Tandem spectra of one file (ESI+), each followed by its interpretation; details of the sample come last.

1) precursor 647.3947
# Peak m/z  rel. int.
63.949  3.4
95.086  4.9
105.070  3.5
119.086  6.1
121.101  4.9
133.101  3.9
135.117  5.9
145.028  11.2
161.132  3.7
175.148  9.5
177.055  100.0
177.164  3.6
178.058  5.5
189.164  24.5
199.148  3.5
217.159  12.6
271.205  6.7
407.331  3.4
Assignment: Small ions: 119.086 C9H11+. RT = 6.8 min

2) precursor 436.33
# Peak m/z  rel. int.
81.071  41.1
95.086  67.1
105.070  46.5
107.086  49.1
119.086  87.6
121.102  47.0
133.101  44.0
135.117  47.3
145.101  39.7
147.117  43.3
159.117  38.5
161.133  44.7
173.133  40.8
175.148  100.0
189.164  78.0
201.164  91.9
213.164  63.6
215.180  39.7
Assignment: Ion formula probably C30H43O2+. The selected precursor is its M+1 isotope peak. Confidence 0.76. RT = 6.8 min

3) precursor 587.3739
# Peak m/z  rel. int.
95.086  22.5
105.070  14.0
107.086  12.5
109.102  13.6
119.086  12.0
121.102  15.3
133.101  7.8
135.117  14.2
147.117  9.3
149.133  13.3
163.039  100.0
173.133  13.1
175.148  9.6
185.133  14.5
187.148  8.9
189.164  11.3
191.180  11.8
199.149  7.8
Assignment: Small ions: 173.133 C13H17+, 149.133 C11H17+, 147.117 C11H15+, 119.086 C9H11+, 109.102 C8H13+, 107.086 C8H11+, 105.070 C8H9+, 95.086 C7H11+. RT = 6.8 min

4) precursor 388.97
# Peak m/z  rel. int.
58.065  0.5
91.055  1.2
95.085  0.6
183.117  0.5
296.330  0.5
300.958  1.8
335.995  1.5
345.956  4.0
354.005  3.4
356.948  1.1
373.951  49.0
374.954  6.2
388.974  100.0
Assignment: Likely inorganic or metal-containing ion. Confidence 0.80. RT = 6.9 min

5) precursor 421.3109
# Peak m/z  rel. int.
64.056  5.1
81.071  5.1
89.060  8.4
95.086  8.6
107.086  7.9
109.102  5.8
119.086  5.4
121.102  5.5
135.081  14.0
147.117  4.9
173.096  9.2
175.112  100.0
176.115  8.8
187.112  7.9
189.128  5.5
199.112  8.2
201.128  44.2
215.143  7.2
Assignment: Small ions: 135.081 C9H11O+, 119.086 C9H11+, 109.102 C8H13+, 107.086 C8H11+, 95.086 C7H11+, 89.060 C4H9O2+. RT = 7.0 min

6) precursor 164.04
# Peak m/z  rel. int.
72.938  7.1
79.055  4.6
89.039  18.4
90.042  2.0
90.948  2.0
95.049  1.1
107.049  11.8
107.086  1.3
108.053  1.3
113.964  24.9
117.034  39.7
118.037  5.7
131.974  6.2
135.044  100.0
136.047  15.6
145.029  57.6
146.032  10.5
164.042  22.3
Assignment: Small ions: 89.039 C7H5+. RT = 7.1 min

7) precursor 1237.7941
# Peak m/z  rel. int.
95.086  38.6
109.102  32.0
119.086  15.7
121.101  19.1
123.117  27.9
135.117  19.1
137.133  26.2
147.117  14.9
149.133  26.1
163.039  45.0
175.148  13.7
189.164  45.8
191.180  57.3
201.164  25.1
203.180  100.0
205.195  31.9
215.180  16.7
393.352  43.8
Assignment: Small ions: 149.133 C11H17+, 147.117 C11H15+, 137.133 C10H17+, 123.117 C9H15+, 119.086 C9H11+, 109.102 C8H13+, 95.086 C7H11+. RT = 7.1 min

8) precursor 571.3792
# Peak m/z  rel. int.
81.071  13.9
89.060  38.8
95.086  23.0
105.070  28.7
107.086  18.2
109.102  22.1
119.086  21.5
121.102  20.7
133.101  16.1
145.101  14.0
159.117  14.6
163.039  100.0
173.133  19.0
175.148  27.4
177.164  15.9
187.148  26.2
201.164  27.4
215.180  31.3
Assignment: Small ions: 173.133 C13H17+, 159.117 C12H15+, 145.101 C11H13+, 119.086 C9H11+, 109.102 C8H13+, 107.086 C8H11+, 105.070 C8H9+, 95.086 C7H11+, 89.060 C4H9O2+. Often a marker: 89.060 (polyethylene glycol unit); isomers are possible. RT = 7.1 min

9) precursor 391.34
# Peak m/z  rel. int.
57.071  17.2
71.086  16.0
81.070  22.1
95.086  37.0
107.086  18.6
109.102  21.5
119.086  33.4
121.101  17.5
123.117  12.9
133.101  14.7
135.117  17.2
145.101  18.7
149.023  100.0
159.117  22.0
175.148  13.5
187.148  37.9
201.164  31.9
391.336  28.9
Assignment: Small ions: 159.117 C12H15+, 145.101 C11H13+, 123.117 C9H15+, 119.086 C9H11+, 109.102 C8H13+, 107.086 C8H11+, 95.086 C7H11+, 81.070 C6H9+. RT = 7.2 min

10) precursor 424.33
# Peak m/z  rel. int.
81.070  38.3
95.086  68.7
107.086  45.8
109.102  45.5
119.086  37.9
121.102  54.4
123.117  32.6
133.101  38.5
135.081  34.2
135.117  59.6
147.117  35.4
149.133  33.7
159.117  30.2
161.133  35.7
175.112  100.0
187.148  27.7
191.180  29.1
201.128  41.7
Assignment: Small ions: 161.133 C12H17+, 159.117 C12H15+, 149.133 C11H17+, 147.117 C11H15+, 135.081 C9H11O+, 123.117 C9H15+, 119.086 C9H11+, 109.102 C8H13+, 107.086 C8H11+, 95.086 C7H11+, 81.070 C6H9+. RT = 7.2 min

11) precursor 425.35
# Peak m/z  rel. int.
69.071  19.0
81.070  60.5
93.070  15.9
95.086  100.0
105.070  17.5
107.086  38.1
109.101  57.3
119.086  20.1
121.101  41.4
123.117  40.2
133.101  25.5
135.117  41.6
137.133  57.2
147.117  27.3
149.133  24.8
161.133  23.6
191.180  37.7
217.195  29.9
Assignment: Small ions: 161.133 C12H17+, 149.133 C11H17+, 147.117 C11H15+, 137.133 C10H17+, 123.117 C9H15+, 119.086 C9H11+, 109.101 C8H13+, 107.086 C8H11+, 105.070 C8H9+, 95.086 C7H11+, 93.070 C7H9+, 81.070 C6H9+. RT = 7.3 min

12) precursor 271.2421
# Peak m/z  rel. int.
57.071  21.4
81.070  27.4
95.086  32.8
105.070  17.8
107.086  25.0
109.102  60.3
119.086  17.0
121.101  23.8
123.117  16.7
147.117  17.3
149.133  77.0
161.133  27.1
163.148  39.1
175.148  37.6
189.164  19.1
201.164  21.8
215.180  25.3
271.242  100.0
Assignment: Small ions: 163.148 C12H19+, 161.133 C12H17+, 149.133 C11H17+, 147.117 C11H15+, 123.117 C9H15+, 119.086 C9H11+, 109.102 C8H13+, 107.086 C8H11+, 105.070 C8H9+, 95.086 C7H11+, 81.070 C6H9+. RT = 7.5 min

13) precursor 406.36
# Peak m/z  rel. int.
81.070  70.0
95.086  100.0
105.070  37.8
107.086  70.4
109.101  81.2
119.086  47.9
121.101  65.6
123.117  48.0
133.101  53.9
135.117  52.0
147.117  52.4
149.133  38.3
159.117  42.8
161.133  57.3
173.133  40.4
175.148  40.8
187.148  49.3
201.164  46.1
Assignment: Small ions: 173.133 C13H17+, 161.133 C12H17+, 159.117 C12H15+, 149.133 C11H17+, 147.117 C11H15+, 123.117 C9H15+, 119.086 C9H11+, 109.101 C8H13+, 107.086 C8H11+, 105.070 C8H9+, 95.086 C7H11+, 81.070 C6H9+. RT = 7.6 min

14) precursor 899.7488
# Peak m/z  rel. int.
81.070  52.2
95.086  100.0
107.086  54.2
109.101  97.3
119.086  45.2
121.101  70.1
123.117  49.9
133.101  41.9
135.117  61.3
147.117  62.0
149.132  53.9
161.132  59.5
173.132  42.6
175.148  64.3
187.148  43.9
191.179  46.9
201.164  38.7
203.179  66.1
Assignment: Small ions: 173.132 C13H17+, 161.132 C12H17+, 149.132 C11H17+, 147.117 C11H15+, 123.117 C9H15+, 119.086 C9H11+, 109.101 C8H13+, 107.086 C8H11+, 95.086 C7H11+, 81.070 C6H9+. RT = 7.6 min

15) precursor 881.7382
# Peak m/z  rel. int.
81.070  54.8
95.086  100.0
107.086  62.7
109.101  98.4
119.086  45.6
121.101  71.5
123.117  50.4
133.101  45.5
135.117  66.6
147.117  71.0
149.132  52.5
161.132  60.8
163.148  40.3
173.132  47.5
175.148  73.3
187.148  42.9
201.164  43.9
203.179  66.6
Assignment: Small ions: 173.132 C13H17+, 163.148 C12H19+, 161.132 C12H17+, 149.132 C11H17+, 147.117 C11H15+, 123.117 C9H15+, 119.086 C9H11+, 109.101 C8H13+, 107.086 C8H11+, 95.086 C7H11+, 81.070 C6H9+. RT = 7.6 min

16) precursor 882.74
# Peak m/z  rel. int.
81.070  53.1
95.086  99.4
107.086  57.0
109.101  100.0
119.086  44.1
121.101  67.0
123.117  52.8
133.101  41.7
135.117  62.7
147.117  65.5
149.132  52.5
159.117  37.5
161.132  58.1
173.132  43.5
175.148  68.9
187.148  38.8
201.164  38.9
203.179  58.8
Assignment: Ion formula probably C60H97O4+. The selected precursor is its M+1 isotope peak. Confidence 0.85. RT = 7.6 min

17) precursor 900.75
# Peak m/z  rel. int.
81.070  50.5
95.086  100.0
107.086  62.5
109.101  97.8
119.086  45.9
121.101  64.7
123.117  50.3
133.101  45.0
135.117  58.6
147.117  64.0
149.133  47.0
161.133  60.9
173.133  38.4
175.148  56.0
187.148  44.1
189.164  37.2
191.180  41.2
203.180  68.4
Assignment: Small ions: 173.133 C13H17+, 161.133 C12H17+, 149.133 C11H17+, 147.117 C11H15+, 123.117 C9H15+, 119.086 C9H11+, 109.101 C8H13+, 107.086 C8H11+, 95.086 C7H11+, 81.070 C6H9+. RT = 7.6 min

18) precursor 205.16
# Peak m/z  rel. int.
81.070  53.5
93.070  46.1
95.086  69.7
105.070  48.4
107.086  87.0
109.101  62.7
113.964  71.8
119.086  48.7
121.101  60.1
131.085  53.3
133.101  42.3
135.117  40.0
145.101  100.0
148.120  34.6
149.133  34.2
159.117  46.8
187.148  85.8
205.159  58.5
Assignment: Small ions: 159.117 C12H15+, 149.133 C11H17+, 145.101 C11H13+, 131.085 C10H11+, 119.086 C9H11+, 109.101 C8H13+, 107.086 C8H11+, 105.070 C8H9+, 95.086 C7H11+, 93.070 C7H9+, 81.070 C6H9+. RT = 7.6 min

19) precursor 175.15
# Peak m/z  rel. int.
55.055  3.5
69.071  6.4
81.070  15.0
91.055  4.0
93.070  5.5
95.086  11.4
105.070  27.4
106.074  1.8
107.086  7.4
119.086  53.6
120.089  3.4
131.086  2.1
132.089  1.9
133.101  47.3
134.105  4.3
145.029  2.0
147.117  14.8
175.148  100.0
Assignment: Small ions: 147.117 C11H15+, 119.086 C9H11+, 107.086 C8H11+, 105.070 C8H9+, 95.086 C7H11+, 93.070 C7H9+, 91.055 C7H7+, 81.070 C6H9+. RT = 7.6 min

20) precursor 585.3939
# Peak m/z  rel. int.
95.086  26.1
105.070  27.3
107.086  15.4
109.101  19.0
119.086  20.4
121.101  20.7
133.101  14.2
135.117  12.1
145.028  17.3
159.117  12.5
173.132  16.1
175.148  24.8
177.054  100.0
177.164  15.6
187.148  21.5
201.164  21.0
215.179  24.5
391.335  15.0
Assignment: Small ions: 173.132 C13H17+, 159.117 C12H15+, 119.086 C9H11+, 109.101 C8H13+, 107.086 C8H11+, 105.070 C8H9+, 95.086 C7H11+. RT = 7.6 min

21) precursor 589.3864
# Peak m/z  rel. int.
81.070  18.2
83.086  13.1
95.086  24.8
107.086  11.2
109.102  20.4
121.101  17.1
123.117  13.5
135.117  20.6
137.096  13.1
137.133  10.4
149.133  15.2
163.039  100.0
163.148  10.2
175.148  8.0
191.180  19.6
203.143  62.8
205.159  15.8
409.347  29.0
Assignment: Small ions: 163.148 C12H19+, 149.133 C11H17+, 137.133 C10H17+, 137.096 C9H13O+, 123.117 C9H15+, 109.102 C8H13+, 107.086 C8H11+, 95.086 C7H11+, 83.086 C6H11+, 81.070 C6H9+. RT = 7.7 min

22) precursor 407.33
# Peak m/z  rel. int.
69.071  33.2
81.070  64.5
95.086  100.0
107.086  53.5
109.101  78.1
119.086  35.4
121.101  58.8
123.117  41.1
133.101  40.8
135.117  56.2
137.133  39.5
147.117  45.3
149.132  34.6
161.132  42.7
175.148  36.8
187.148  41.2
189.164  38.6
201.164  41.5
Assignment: Small ions: 161.132 C12H17+, 149.132 C11H17+, 147.117 C11H15+, 137.133 C10H17+, 123.117 C9H15+, 119.086 C9H11+, 109.101 C8H13+, 107.086 C8H11+, 95.086 C7H11+, 81.070 C6H9+. RT = 7.7 min

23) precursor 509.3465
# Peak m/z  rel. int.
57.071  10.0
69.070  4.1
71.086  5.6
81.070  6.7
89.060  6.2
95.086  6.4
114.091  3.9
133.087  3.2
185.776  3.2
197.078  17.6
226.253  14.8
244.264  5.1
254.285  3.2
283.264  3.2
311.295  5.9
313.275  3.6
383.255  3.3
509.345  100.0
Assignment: Small ions: 114.091 C6H12NO+, 95.086 C7H11+, 89.060 C4H9O2+, 81.070 C6H9+, 71.086 C5H11+, 69.070 C5H9+. Often a marker: 89.060 (polyethylene glycol unit); isomers are possible. RT = 7.8 min

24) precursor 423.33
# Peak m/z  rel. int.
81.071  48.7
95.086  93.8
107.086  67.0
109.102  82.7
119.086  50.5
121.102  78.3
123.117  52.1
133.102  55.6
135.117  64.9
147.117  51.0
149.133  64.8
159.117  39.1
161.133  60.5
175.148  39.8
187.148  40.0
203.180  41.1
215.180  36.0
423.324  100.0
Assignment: Small ions: 161.133 C12H17+, 159.117 C12H15+, 149.133 C11H17+, 147.117 C11H15+, 123.117 C9H15+, 119.086 C9H11+, 109.102 C8H13+, 107.086 C8H11+, 95.086 C7H11+, 81.071 C6H9+. RT = 7.8 min

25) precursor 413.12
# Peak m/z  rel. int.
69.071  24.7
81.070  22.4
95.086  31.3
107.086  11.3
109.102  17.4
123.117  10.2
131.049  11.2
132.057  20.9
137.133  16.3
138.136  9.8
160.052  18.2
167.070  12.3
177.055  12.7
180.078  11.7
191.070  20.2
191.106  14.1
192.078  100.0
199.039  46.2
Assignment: Small ions: 137.133 C10H17+, 123.117 C9H15+, 109.102 C8H13+, 107.086 C8H11+, 95.086 C7H11+, 81.070 C6H9+. RT = 7.9 min

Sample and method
Species: Euphorbiaceae
MS platform: Q-Exactive Plus
Preparation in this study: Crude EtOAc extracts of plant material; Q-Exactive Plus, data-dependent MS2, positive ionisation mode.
Setting: New Caledonia
Extract: ethyl acetate
Method: Q-Exactive Plus, ddMS2, positive mode
Material: plant crude extract
Title: New Caledonian Euphorbiaceae part1
Tags: euphorbiaceae, new-caledonia
